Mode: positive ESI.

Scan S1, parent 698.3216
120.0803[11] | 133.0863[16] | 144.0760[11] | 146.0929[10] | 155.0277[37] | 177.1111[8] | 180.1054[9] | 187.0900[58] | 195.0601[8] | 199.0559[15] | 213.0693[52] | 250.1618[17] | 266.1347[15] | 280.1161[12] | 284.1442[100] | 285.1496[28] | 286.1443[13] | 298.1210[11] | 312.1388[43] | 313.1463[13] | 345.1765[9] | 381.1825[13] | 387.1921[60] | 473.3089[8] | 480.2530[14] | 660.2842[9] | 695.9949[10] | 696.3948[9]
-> Fragments with one fitting formula: 133.0863 C6H13O3+, 120.0803 C8H10N+. No formula scored well. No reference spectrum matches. Eluted at 5.0 min.

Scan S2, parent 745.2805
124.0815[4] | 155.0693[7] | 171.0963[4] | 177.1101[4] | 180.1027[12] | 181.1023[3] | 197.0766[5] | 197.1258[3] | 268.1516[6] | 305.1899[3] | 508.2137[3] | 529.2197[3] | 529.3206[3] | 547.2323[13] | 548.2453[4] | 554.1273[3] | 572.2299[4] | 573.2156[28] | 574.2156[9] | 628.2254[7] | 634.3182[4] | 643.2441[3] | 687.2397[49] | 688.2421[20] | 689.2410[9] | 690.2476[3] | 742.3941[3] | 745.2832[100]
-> Best ion formula, uncertain: C36H46N6NaO6S2+. (p = 0.59). Eluted at 5.0 min.
Ranked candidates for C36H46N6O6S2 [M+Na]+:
CC(C)C(NC(=O)NCc1csc(C(C)(C)O)n1)C(=O)NC(Cc1ccccc1)CC(O)C(Cc1ccccc1)NC(=O)OCc1cncs1 (in silico) 17%
something else 83%
Peak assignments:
155.0693: C6H9N3O2+•
180.1027: C10H14NO2+
181.1023: C9H18NaS+
197.1258: C8H18N2NaO2+
745.2832: precursor

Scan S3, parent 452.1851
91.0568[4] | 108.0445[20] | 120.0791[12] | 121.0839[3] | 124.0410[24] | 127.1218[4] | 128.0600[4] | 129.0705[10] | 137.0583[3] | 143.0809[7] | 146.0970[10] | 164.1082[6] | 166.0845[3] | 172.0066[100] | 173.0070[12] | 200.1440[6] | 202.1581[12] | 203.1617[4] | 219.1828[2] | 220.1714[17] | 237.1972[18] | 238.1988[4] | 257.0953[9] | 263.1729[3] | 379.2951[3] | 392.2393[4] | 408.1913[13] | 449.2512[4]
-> Best ion formula, uncertain: C21H30N3O6S+. Class: Benzene and substituted derivatives. (p = 0.67). Eluted at 4.9 min.
Peak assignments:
91.0568: C4H11S+
108.0445: C6H6NO+
129.0705: C10H9+
143.0809: C6H11N2O2+
146.0970: C10H12N+
172.0066: C6H6NO3S+
200.1440: C14H18N+
237.1972: C14H25N2O+

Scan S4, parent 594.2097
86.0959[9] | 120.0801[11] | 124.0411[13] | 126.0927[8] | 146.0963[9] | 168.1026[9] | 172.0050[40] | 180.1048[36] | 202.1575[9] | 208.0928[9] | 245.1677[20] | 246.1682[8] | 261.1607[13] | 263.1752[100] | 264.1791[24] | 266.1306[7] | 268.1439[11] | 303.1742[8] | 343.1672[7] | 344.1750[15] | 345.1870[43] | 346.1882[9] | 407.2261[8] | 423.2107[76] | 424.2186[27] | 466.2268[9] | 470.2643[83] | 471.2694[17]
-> Fragments with one fitting formula: 168.1026 C9H14NO2+, 146.0963 C10H12N+, 86.0959 C5H12N+. No formula scored well. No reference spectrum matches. Eluted at 4.8 min.

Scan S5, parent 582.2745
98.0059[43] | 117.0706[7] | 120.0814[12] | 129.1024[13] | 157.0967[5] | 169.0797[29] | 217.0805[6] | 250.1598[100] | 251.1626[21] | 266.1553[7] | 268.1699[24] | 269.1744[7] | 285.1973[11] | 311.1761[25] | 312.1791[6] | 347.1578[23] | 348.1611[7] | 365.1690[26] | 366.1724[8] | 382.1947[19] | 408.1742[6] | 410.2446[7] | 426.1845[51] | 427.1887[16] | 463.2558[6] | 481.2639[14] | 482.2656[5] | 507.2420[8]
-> Tentatively CNC(=O)NC(C(=O)NC(Cc1ccccc1)CC(O)C(Cc1ccccc1)NC(=O)OCc1cncs1)C(C)C (C30H39N5O5S, [M+H]+). Class: Carboxylic acids and derivatives. (p = 0.65). Eluted at 4.8 min.
Ranked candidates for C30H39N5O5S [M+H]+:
CNC(=O)NC(C(=O)NC(Cc1ccccc1)CC(O)C(Cc1ccccc1)NC(=O)OCc1cncs1)C(C)C 65%
something else 35%
Peak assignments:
98.0059: C4H4NS+
117.0706: C9H9+
120.0814: C8H10N+
129.1024: C6H13N2O+
157.0967: C7H13N2O2+
169.0797: C8H13N2S+
250.1598: C18H20N+
285.1973: C18H25N2O+
347.1578: C22H23N2S+
365.1690: C22H25N2OS+
382.1947: C22H28N3OS+
408.1742: C23H26N3O2S+
426.1845: C23H28N3O3S+
481.2639: C27H37N4O2S+
507.2420: C28H35N4O3S+

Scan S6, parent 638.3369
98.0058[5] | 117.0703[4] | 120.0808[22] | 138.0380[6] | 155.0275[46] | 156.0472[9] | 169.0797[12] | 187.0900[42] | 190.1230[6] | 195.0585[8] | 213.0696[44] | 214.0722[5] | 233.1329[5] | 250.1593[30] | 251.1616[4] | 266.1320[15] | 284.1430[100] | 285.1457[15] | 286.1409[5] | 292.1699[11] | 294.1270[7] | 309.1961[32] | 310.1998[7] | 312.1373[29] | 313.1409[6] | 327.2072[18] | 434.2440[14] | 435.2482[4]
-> Ion C34H48N5O5S+, likely [M+H]+ of C34H47N5O5S; structure open. Class: Carboxylic acids and derivatives. (p = 0.80). Eluted at 4.9 min.
Ranked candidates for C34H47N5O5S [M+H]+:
CC(=O)NC(Cc1ccccc1)C(O)CC(Cc1ccccc1)NC(=O)C(NC(=O)N(C)Cc1csc(C(C)(C)O)n1)C(C)C (in silico) 12%
CC(=O)NC(Cc1ccccc1)CC(O)C(Cc1ccccc1)NC(=O)C(NC(=O)N(C)Cc1csc(C(C)(C)O)n1)C(C)C (in silico) 4%
something else 84%
Peak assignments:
98.0058: C4H4NS+
120.0808: C8H10N+
138.0380: C7H8NS+
155.0275: C6H7N2OS+
156.0472: C7H10NOS+
169.0797: C8H13N2S+
187.0900: C8H15N2OS+
190.1230: C12H16NO+
195.0585: C9H11N2OS+
266.1320: C13H20N3OS+
286.1409: C12H20N3O5+

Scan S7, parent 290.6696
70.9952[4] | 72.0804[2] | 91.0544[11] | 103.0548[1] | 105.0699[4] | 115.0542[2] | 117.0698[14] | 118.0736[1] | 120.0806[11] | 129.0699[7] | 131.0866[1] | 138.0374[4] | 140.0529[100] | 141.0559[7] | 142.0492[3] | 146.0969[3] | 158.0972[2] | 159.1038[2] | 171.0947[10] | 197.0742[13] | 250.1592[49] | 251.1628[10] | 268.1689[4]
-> No formula scored well. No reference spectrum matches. Eluted at 5.0 min.

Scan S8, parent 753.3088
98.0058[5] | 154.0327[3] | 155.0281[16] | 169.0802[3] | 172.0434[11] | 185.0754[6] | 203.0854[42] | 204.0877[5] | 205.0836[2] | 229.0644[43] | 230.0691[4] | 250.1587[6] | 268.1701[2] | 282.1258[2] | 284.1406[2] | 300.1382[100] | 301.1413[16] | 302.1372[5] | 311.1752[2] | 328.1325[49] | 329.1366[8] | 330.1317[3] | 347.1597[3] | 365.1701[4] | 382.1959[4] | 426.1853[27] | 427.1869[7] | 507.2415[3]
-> Tentatively CC(C)C(NC(=O)N(C)Cc1csc(C(C)(O)CO)n1)C(=O)NC(Cc1ccccc1)CC(O)C(Cc1ccccc1)NC(=O)OCc1cncs1 (C37H48N6O7S2, [M+H]+). Class: Carboxylic acids and derivatives. (p = 0.63). Eluted at 4.9 min.
Ranked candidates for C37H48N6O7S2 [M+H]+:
CC(C)C(NC(=O)N(C)Cc1csc(C(C)(O)CO)n1)C(=O)NC(Cc1ccccc1)CC(O)C(Cc1ccccc1)NC(=O)OCc1cncs1 63%
CC(C)C(NC(=O)N(C)Cc1csc(C(C)(C)OO)n1)C(=O)NC(Cc1ccccc1)CC(O)C(Cc1ccccc1)NC(=O)OCc1cncs1 8%
something else 29%
Peak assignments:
98.0058: C4H4NS+
155.0281: C6H7N2OS+
172.0434: C7H10NO2S+

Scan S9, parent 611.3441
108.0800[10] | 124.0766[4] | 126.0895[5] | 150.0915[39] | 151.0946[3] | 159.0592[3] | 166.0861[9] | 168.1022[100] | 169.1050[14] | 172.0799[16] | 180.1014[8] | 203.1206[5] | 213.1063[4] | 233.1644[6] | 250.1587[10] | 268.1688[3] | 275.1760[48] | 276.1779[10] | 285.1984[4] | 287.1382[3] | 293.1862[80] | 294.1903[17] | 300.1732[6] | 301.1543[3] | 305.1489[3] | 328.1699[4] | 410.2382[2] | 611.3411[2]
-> Best ion formula, uncertain: C33H47N4O7+. Class: Tetrapyrroles and derivatives. (p = 0.85). Eluted at 4.8 min.
Peak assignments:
108.0800: C7H10N+
124.0766: C7H10NO+
150.0915: C9H12NO+
166.0861: C9H12NO2+
168.1022: C9H14NO2+
180.1014: C10H14NO2+
233.1644: C14H21N2O+
250.1587: C18H20N+
275.1760: C16H23N2O2+
293.1862: C16H25N2O3+
611.3411: precursor

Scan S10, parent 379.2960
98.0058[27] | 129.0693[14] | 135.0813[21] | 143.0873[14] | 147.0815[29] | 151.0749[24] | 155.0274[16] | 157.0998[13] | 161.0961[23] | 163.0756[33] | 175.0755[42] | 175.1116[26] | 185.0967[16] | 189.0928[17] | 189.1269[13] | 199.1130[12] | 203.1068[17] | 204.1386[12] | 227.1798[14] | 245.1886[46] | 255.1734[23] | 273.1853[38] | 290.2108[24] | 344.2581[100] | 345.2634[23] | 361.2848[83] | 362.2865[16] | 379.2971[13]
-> Best ion formula, uncertain: C22H39N2O3+. (p = 0.54). Eluted at 4.8 min.
Peak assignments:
129.0693: C10H9+
135.0813: C9H11O+
147.0815: C10H11O+
151.0749: C9H11O2+
161.0961: C11H13O+
163.0756: C10H11O2+
175.0755: C11H11O2+
175.1116: C12H15O+
185.0967: C13H13O+
189.1269: C13H17O+
203.1068: C13H15O2+
204.1386: C13H18NO+
290.2108: C18H28NO2+
344.2581: C22H34NO2+
361.2848: C22H37N2O2+
379.2971: precursor

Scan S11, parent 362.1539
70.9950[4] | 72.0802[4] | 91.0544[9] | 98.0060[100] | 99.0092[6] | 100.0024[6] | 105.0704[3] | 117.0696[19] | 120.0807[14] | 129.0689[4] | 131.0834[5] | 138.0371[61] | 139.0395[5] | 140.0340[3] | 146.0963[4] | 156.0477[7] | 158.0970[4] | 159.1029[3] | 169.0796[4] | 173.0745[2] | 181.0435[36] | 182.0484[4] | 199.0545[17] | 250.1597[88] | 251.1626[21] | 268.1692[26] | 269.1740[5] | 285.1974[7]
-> Candidate ion formulas, none certain: C18H24N3O3S+ (77% of fragment height). The first would be C18H23N3O3S as [M+H]+. If C18H24N3O3S+: assigned ions: 268.1692 C18H22NO+, 181.0435 C8H9N2OS+, 169.0796 C8H13N2S+, 156.0477 C7H10NOS+, 146.0963 C10H12N+, 138.0371 C7H8NS+, 120.0807 C8H10N+, 117.0696 C9H9+, 100.0024 C3H2NO3+, 98.0060 C4H4NS+, 91.0544 C7H7+, 72.0802 C4H10N+, 70.9950 C3H3S+. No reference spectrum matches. Eluted at 5.0 min.

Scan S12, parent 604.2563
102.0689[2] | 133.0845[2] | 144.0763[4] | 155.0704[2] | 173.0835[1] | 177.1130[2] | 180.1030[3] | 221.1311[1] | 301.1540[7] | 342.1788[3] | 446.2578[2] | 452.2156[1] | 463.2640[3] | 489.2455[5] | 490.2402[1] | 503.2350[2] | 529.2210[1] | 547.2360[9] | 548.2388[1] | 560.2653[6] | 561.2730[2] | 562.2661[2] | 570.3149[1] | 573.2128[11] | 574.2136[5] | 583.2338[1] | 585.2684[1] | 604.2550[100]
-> Best ion formula, uncertain: C30H39N5NaO5S+. (p = 0.59). Eluted at 4.8 min.
Ranked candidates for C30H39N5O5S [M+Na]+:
CNC(=O)NC(C(=O)NC(Cc1ccccc1)CC(O)C(Cc1ccccc1)NC(=O)OCc1cncs1)C(C)C 40%
something else 60%
Peak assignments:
144.0763: C5H10N3O2+
155.0704: C8H11O3+
173.0835: C4H14N4NaS+
180.1030: C10H14NO2+
490.2402: C28H37NNaO3S+
560.2653: C29H39N5NaO3S+
573.2128: C29H34N4NaO5S+
604.2550: precursor

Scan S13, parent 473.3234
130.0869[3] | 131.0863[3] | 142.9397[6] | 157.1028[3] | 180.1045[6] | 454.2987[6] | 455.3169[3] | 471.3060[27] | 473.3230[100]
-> Best ion formula, uncertain: C27H46NaO5+. Another ion of the same compound would help confirm this. Eluted at 5.0 min.

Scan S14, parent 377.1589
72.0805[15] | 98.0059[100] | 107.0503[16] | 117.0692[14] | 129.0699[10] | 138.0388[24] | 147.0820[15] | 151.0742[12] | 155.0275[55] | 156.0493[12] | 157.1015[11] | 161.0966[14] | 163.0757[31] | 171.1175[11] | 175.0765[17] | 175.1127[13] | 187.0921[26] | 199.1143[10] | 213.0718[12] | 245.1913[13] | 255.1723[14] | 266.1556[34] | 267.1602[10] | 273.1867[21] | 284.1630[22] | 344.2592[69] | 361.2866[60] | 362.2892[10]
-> Fragments with one fitting formula: 171.1175 C13H15+, 157.1015 C12H13+, 129.0699 C10H9+, 72.0805 C4H10N+. No formula scored well. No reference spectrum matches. Eluted at 4.7 min.

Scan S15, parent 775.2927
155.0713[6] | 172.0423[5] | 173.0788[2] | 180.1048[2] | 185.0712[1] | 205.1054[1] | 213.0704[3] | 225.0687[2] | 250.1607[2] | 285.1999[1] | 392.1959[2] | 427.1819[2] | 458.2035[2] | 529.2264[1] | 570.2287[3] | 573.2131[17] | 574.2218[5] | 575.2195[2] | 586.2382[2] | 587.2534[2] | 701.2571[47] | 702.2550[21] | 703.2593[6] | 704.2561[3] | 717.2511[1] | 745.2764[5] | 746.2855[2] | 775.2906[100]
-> Ion C37H48N6NaO7S2+, likely [M+Na]+ of C37H48N6O7S2; structure open. (p = 0.70). Eluted at 4.9 min.
Ranked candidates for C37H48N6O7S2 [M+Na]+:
CC(C)C(NC(=O)N(C)Cc1csc(C(C)(O)CO)n1)C(=O)NC(Cc1ccccc1)CC(O)C(Cc1ccccc1)NC(=O)OCc1cncs1 38%
CC(C)C(NC(=O)N(C)Cc1csc(C(C)(C)OO)n1)C(=O)NC(Cc1ccccc1)CC(O)C(Cc1ccccc1)NC(=O)OCc1cncs1 28%
something else 34%
Peak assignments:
172.0423: C7H10NO2S+
180.1048: C7H18NO2S+
775.2906: precursor

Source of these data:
Organism or sample type: Homo sapiens
MS platform: maXis
Preparation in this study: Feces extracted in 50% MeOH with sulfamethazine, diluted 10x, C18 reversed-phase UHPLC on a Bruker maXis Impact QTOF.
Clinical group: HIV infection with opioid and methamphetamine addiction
Method: C18 RP-UHPLC, Bruker maXis Impact
Material: feces
Extract: 50% methanol
Treatment: no buffer
Data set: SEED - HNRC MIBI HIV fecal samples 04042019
